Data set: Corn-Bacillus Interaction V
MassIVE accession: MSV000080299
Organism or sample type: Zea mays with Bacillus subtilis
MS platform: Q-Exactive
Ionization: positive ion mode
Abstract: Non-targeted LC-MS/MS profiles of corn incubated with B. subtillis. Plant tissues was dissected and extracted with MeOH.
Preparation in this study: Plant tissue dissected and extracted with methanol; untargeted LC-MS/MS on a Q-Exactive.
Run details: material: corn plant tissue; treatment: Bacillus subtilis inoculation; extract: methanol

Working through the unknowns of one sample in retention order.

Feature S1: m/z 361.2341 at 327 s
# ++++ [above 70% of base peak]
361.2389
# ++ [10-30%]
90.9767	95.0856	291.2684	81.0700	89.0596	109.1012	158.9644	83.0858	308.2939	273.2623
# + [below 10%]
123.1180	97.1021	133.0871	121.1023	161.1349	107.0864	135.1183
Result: By mass alone: 109.1012 C8H13+, 107.0864 C8H11+, 97.1021 C7H13+, 95.0856 C7H11+, 89.0596 C4H9O2+, 83.0858 C6H11+, 81.0700 C6H9+.

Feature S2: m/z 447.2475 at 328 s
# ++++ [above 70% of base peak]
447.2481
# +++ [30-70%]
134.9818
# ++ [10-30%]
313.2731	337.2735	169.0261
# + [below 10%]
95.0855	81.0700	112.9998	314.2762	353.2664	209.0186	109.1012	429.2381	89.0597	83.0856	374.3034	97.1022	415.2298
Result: [M+Na]+ of C20H41O7P; a weak lead is CCCCCCCCCCCCCCCC(=O)OCC(O)COP(=O)(O)OC or something close to it.
Peak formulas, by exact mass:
447.2481: precursor
429.2381: C20H39NaO6P+ (loss of H2O)
353.2664: C19H38NaO4+ (loss of CH3O3P)
337.2735: C19H38NaO3+ (loss of CH3O4P)
313.2731: C19H37O3+ (loss of CH4NaO4P)
209.0186: C4H11NaO6P+
134.9818: CH5NaO4P+
109.1012: C8H13+
95.0855: C7H11+
89.0597: C4H9O2+
83.0856: C6H11+
81.0700: C6H9+
Structure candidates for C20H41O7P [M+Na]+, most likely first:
CCCCCCCCCCCCCCCC(=O)OCC(O)COP(=O)(O)OC: 41%
CCCCCCCCCCCCCCCC(=O)OC(CO)COP(=O)(O)OC (in silico): 3%
other: 56%

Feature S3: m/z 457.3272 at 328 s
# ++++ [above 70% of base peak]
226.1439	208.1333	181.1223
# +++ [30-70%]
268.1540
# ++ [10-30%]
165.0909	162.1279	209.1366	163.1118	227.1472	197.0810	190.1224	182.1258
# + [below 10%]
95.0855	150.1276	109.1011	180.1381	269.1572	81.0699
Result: Ion formula probably C24H45N2O6+. This ion alone may not settle the call.
Peak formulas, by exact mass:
268.1540: C14H22NO4+ (loss of C10H23NO2)
226.1439: C12H20NO3+
208.1333: C12H18NO2+
197.0810: C10H13O4+
190.1224: C12H16NO+
181.1223: C11H17O2+
180.1381: C11H18NO+
165.0909: C10H13O2+
163.1118: C11H15O+
162.1279: C11H16N+
150.1276: C10H16N+
109.1011: C8H13+
95.0855: C7H11+
81.0699: C6H9+
